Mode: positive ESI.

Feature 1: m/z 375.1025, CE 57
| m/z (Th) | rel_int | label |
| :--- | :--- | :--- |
| 375.1025 | 1.00 | C15H20FN2O6S+ (precursor) |
| 331.0764 | 0.11 | C13H16FN2O5S+ (loss of C2H4O) |
| 235.0909 | 0.03 |  |
| 191.0980 | 0.05 | C11H12FN2+ |
| 189.0832 | 0.02 | C11H10FN2+ |
| 174.0591 | 0.06 | C7H12NO2S+ |
| 169.0763 | 0.04 | C11H9N2+ |
| 165.0831 | 0.04 | C9H10FN2+ |
| 163.0665 | 0.08 | C9H8FN2+ |
| 162.0722 | 0.03 | C10H9FN+ |
| 151.0662 | 0.02 | C8H8FN2+ |
| 149.0635 | 0.05 | C6H13O2S+ |
| 148.0558 | 0.11 | C9H7FN+ |
| 137.0636 | 0.02 | C5H13O2S+ |
| 136.0558 | 0.04 | C8H7FN+ |
| 135.0481 | 0.06 | C5H11O2S+ |
| 117.0576 | 0.03 | C8H7N+• |
| 109.0452 | 0.03 | C7H6F+ fluorobenzyl |
What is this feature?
[M+H]+ of C15H19FN2O6S, probably CS(=O)(=O)OCC1CN(c2ccc(N3CCOCC3)c(F)c2)C(=O)O1. Likely class: Oxazinanes. Eluted at 24 s.
Chance of each structure for C15H19FN2O6S [M+H]+: 0.73 CS(=O)(=O)OCC1CN(c2ccc(N3CCOCC3)c(F)c2)C(=O)O1 | 0.27 other

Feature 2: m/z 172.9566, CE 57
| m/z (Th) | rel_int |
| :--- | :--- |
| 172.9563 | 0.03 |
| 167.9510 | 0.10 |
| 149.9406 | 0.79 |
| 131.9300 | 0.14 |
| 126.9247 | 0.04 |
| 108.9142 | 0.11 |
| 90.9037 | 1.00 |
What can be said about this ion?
Likely inorganic or metal-containing ion. Eluted at 24 s.

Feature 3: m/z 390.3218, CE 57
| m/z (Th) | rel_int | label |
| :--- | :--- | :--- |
| 355.2845 | 1.00 | C21H39O4+ (loss of H2O + NH3) |
| 299.2586 | 0.21 | C18H35O3+ (loss of C3H9NO2) |
| 281.2490 | 0.07 | C18H33O2+ |
| 263.2366 | 0.07 |  |
| 245.2258 | 0.04 |  |
| 123.1172 | 0.03 |  |
| 109.1016 | 0.08 | C8H13+ |
| 97.1015 | 0.06 | C7H13+ |
| 95.0860 | 0.18 | C7H11+ |
| 85.1018 | 0.03 |  |
| 83.0860 | 0.09 | C6H11+ |
| 81.0705 | 0.19 | C6H9+ |
| 79.0548 | 0.06 | C6H7+ |
| 71.0861 | 0.08 | C5H11+ |
| 69.0704 | 0.10 | C5H9+ |
| 67.0549 | 0.15 | C5H7+ |
| 57.0705 | 0.15 | C4H9+ |
| 55.0548 | 0.10 | C4H7+ |
Which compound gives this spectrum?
Tentatively the lipid MG 18:1;O (C21H40O5, [M+NH4]+). Eluted at 25 s.

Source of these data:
MS platform: Thermo Q Exactive HF hybrid Orbitrap
Preparation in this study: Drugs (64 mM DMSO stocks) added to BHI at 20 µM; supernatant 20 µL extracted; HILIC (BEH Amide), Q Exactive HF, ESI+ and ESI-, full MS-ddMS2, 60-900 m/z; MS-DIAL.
Run details: dose: 20 µM; treatment: Linezolid; run type: medium control; medium: Brain Heart Infusion; material: bacterial growth medium
Data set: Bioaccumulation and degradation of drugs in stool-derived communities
